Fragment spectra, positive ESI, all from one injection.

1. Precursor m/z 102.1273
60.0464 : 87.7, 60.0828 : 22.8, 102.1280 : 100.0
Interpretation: Ion formula probably C6H16N+. Retention 151 s.

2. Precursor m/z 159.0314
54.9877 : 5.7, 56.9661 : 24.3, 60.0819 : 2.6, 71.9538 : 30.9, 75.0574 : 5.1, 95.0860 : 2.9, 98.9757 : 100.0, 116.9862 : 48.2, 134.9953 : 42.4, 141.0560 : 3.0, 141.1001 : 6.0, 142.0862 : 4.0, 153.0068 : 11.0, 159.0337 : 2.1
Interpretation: Likely inorganic or metal-containing ion. (p = 0.80). Retention 156 s.

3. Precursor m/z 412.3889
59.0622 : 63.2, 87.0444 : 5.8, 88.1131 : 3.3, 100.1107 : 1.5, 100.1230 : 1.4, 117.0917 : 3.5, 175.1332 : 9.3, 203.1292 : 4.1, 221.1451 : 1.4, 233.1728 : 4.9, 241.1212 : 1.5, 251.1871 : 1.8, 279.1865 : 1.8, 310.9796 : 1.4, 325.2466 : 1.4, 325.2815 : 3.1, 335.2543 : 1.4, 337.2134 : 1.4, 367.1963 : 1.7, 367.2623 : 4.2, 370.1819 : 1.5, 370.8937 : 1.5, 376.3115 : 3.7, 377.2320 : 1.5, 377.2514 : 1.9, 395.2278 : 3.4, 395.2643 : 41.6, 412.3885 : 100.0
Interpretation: Small ions: 117.0917 C6H13O2+, 88.1131 C5H14N+, 87.0444 C4H7O2+. Retention 157 s.

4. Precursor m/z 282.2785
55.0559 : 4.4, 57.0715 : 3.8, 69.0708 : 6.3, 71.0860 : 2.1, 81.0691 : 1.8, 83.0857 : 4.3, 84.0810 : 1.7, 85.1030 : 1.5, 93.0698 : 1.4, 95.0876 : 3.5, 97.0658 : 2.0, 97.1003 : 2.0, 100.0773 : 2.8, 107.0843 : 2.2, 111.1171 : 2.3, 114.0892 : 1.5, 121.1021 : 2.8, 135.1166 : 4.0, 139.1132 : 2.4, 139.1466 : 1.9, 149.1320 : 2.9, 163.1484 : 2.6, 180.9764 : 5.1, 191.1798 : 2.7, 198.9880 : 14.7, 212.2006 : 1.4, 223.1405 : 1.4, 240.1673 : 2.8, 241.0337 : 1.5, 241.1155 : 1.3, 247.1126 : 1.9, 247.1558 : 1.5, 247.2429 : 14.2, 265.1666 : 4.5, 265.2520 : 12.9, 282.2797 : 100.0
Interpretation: The ion is C18H36NO+. Retention 164 s.

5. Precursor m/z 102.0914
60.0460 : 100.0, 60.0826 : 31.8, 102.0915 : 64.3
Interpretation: Ion formula probably C5H12NO+. Retention 168 s.

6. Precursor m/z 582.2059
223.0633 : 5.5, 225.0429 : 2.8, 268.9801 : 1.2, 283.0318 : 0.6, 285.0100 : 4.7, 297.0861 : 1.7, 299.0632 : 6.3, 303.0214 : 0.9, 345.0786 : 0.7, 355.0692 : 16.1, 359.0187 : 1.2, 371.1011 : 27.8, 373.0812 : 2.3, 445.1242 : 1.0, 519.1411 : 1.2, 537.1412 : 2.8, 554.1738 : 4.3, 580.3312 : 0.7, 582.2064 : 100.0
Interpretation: Likely siloxane background ion. (p = 0.95). Retention 181 s.

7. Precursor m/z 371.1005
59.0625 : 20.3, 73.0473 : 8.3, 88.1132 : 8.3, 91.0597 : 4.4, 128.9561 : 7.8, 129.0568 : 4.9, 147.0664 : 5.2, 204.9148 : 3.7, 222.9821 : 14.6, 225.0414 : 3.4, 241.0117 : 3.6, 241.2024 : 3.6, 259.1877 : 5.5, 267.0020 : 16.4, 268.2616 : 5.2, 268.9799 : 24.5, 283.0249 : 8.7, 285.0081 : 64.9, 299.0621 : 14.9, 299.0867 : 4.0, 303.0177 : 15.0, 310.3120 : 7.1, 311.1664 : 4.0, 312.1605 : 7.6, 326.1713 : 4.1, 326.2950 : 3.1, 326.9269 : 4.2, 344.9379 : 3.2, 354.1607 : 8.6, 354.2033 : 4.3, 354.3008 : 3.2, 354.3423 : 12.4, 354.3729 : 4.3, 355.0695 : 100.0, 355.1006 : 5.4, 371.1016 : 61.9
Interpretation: Likely siloxane background ion. (p = 0.95). Retention 182 s.

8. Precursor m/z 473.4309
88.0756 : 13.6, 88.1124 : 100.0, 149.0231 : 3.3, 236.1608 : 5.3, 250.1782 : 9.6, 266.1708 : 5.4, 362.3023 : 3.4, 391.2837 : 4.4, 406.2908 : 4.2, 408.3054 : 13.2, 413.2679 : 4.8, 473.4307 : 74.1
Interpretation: Small ions: 88.1124 C5H14N+, 88.0756 C4H10NO+. Ranked ion formulas (unconfirmed): C27H57N2O4+ (score 0.11, explains 44%). Retention 186 s.

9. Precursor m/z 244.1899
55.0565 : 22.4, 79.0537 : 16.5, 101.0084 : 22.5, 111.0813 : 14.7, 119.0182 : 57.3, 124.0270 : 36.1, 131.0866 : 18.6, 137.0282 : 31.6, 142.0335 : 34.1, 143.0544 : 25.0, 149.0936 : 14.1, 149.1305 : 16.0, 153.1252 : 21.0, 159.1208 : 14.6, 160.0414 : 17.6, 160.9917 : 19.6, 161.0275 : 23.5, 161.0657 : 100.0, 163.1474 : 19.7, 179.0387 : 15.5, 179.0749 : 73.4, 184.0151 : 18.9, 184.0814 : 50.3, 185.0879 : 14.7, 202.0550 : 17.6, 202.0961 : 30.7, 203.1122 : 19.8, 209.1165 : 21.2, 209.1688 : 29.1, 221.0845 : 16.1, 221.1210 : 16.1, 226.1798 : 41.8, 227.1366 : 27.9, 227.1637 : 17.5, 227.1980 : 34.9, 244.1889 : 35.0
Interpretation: Ion formula probably C13H26NO3+. Some main peaks are unassigned, so the spectrum may be mixed. Retention 187 s.

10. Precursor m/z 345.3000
57.0721 : 7.3, 67.0549 : 2.6, 69.0718 : 2.5, 71.0862 : 4.8 "C5H11+", 81.0709 : 2.6, 83.0880 : 2.3, 85.1021 : 2.6, 95.0866 : 3.5, 123.1191 : 2.1, 137.1323 : 3.5, 199.0221 : 6.3, 229.0964 : 2.5, 233.0374 : 2.8, 235.2435 : 2.0, 253.2516 : 25.4 "C17H33O+", 262.9802 : 7.8, 271.2626 : 7.0 "C17H35O2+", 327.0783 : 2.6, 327.2885 : 100.0 "C20H39O3+", 328.0789 : 29.9, 345.3028 : 21.6 "C20H41O4+ (precursor)"
Interpretation: C20H41O4+; most likely C20H40O4 as [M+H]+. No structure assigned. A better scan would help confirm this. (p = 0.88). Retention 189 s.

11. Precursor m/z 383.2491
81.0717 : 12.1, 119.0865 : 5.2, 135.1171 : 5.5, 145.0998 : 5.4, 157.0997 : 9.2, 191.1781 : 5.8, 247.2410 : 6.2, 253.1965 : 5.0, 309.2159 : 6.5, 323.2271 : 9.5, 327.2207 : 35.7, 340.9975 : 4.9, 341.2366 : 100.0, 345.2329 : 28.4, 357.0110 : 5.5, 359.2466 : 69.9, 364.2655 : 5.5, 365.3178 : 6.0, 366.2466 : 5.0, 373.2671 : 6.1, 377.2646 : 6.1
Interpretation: Precursor loses C2H2O to 341.2366. Small ions: 135.1171 C10H15+, 119.0865 C9H11+. Retention 192 s.

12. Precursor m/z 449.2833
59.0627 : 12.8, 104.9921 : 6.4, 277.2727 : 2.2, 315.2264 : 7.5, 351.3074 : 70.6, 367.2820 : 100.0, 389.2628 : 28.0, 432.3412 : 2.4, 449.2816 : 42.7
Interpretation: Precursor loses C2H4O2 to 389.2628, H3PO4 to 351.3074. Retention 195 s.

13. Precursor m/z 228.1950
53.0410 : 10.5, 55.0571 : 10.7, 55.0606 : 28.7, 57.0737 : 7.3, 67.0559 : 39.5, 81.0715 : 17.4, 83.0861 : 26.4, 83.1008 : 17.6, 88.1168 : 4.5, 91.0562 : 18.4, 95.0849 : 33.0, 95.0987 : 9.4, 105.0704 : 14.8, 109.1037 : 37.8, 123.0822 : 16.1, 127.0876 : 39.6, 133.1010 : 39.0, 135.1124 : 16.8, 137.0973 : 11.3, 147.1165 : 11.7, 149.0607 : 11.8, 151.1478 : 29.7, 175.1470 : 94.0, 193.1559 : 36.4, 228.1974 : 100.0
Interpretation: Small ions: 151.1478 C11H19+, 95.0849 C7H11+, 83.0861 C6H11+. Retention 200 s.

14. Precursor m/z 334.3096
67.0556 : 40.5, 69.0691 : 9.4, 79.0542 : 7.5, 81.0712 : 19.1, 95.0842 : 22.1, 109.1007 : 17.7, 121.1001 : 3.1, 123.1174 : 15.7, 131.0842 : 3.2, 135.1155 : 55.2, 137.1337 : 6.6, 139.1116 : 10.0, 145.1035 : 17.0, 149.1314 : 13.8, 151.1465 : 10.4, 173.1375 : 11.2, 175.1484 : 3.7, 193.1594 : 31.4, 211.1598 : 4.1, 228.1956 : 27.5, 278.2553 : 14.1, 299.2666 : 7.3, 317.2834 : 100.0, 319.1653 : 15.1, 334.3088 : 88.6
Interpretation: The ion is C22H40NO+. A better scan would help confirm this. Retention 200 s.

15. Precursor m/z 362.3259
57.0718 : 4.7, 71.0866 : 3.8, 81.0700 : 2.1, 85.1023 : 3.8, 95.0844 : 2.7, 123.1167 : 2.5, 253.2529 : 25.0 "C17H33O+", 271.2613 : 7.5 "C17H35O2+", 327.2888 : 100.0 "C20H39O3+", 328.0838 : 2.4, 345.3001 : 55.3 "C20H41O4+", 362.3247 : 9.6 "C20H44NO4+ (precursor)"
Interpretation: Likely the lipid MG 17:0 (C20H40O4, [M+NH4]+). (p = 0.83). Retention 200 s.

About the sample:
Sample: run type: standard; material: lipid standards
Study: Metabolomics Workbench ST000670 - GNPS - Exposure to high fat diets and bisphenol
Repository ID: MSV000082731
